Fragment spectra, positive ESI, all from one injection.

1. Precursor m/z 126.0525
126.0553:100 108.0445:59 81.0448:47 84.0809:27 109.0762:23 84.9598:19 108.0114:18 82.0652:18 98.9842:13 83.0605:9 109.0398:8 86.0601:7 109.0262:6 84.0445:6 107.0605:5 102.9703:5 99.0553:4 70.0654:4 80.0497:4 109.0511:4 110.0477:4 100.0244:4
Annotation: C6H8NO2+; most likely C6H7NO2 as [M+H]+. No structure assigned. Elutes at 0.2 min.

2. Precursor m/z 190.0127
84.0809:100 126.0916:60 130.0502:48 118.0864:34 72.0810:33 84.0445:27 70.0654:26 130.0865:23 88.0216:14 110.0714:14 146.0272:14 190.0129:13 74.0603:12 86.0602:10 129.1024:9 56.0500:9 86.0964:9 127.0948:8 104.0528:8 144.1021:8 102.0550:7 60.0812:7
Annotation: Formula: undetermined. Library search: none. Elutes at 0.3 min.

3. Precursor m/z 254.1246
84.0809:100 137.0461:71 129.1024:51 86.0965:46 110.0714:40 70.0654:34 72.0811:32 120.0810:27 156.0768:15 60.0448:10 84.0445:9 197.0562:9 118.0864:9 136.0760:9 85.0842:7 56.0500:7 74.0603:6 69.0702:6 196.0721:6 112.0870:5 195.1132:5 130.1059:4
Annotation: [M+NH4]+ of C10H12N4O3; best candidate, uncertain: Didanosine, O=c1nc[nH]c2c1ncn2C1CCC(CO)O1. (p = 0.62). Elutes at 0.3 min.
Structure candidates for C10H12N4O3 [M+NH4]+, most likely first: Didanosine, O=c1nc[nH]c2c1ncn2C1CCC(CO)O1: 0.62; none of these: 0.38
Peaks: m/z 56.0500 C3H6N+; m/z 60.0448 C2H6NO+; m/z 69.0702 C5H9+; m/z 70.0654 C4H8N+; m/z 72.0811 C4H10N+; m/z 74.0603 C3H8NO+; m/z 84.0445 C4H6NO+; m/z 84.0809 C5H10N+; m/z 86.0965 C5H12N+; m/z 110.0714 C5H8N3+; m/z 112.0870 C5H10N3+; m/z 118.0864 C5H12NO2+; m/z 120.0810 C8H10N+; m/z 129.1024 C6H13N2O+; m/z 136.0760 C8H10NO+; m/z 137.0461 C5H5N4O+; m/z 156.0768 C6H10N3O2+; m/z 196.0721 C8H10N3O3+

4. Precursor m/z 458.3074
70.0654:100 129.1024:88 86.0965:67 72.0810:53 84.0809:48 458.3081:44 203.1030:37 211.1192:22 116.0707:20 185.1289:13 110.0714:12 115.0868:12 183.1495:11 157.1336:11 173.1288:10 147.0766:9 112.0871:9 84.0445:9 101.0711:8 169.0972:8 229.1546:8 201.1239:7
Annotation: Tentative composition C20H40N7O5+. (p = 0.72). Elutes at 1.0 min.
Peaks: m/z 70.0654 C4H8N+; m/z 72.0810 C4H10N+; m/z 84.0445 C4H6NO+; m/z 84.0809 C5H10N+; m/z 86.0965 C5H12N+; m/z 101.0711 C4H9N2O+; m/z 110.0714 C5H8N3+; m/z 112.0871 C5H10N3+; m/z 115.0868 C5H11N2O+; m/z 116.0707 C5H10NO2+; m/z 129.1024 C6H13N2O+; m/z 147.0766 C5H11N2O3+; m/z 157.1336 C8H17N2O+; m/z 169.0972 C8H13N2O2+; m/z 173.1288 C8H17N2O2+; m/z 183.1495 C10H19N2O+; m/z 185.1289 C9H17N2O2+; m/z 201.1239 C9H17N2O3+; m/z 203.1030 C8H15N2O4+; m/z 211.1192 C9H15N4O2+; m/z 229.1546 C11H21N2O3+; m/z 458.3081 C20H40N7O5+ (precursor)

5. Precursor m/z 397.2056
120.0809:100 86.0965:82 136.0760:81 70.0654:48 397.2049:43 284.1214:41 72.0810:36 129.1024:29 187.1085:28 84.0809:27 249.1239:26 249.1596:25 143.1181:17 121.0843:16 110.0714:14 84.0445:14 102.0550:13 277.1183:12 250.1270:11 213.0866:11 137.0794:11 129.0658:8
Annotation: Tentative composition C16H30N4NaO6+. Another ion of the same compound would help confirm this. (p = 0.53). Elutes at 1.2 min.
Peaks: m/z 70.0654 C4H8N+; m/z 72.0810 C4H10N+; m/z 84.0445 C4H6NO+; m/z 84.0809 C5H10N+; m/z 86.0965 C5H12N+; m/z 102.0550 C4H8NO2+; m/z 110.0714 C5H8N3+; m/z 120.0809 C8H10N+; m/z 129.0658 C5H9N2O2+; m/z 129.1024 C6H13N2O+; m/z 136.0760 C8H10NO+; m/z 143.1181 C7H15N2O+; m/z 187.1085 C8H15N2O3+; m/z 213.0866 C9H13N2O4+; m/z 249.1239 C13H17N2O3+; m/z 249.1596 C14H21N2O2+; m/z 277.1183 C14H17N2O4+; m/z 284.1214 C10H19N3NaO5+; m/z 397.2049 C16H30N4NaO6+ (precursor)

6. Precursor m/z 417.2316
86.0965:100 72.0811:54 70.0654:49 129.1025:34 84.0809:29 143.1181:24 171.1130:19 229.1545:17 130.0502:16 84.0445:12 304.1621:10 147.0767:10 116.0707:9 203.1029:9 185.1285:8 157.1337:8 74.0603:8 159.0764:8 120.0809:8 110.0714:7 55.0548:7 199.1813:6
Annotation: Low-mass fragments fit 171.1130 C8H15N2O2+, 159.0764 C6H11N2O3+, 157.1337 C8H17N2O+, 147.0767 C5H11N2O3+, 143.1181 C7H15N2O+, 130.0502 C5H8NO3+, 129.1025 C6H13N2O+, 120.0809 C8H10N+, 116.0707 C5H10NO2+, 110.0714 C5H8N3+, 86.0965 C5H12N+, 84.0809 C5H10N+, 84.0445 C4H6NO+, 74.0603 C3H8NO+, 72.0811 C4H10N+, 70.0654 C4H8N+, 55.0548 C4H7+. Possible markers: 86.0965 (leucine or isoleucine immonium), 84.0809 (lysine or pipecolate immonium), 70.0654 (proline immonium). Formula: undetermined. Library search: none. Elutes at 1.4 min.

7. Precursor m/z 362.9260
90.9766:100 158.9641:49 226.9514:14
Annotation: Likely salt cluster ion: C5H5O10Na6+. (p = 0.94). Elutes at 8.3 min.

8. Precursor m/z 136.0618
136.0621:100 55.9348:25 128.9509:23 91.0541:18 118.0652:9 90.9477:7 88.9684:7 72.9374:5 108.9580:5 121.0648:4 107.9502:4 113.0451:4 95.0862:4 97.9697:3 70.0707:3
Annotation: Tentative composition C5H6N5+. Elutes at 9.0 min.

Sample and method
Organism: Escherichia coli
MS platform: Q Exactive
Preparation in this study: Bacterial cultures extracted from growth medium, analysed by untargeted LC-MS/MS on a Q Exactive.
Strain: G000008865 | Escherichia coli Nissle 1917
Time: 72 h
Treatment: no bile acids (control)
Material: bacterial culture
Data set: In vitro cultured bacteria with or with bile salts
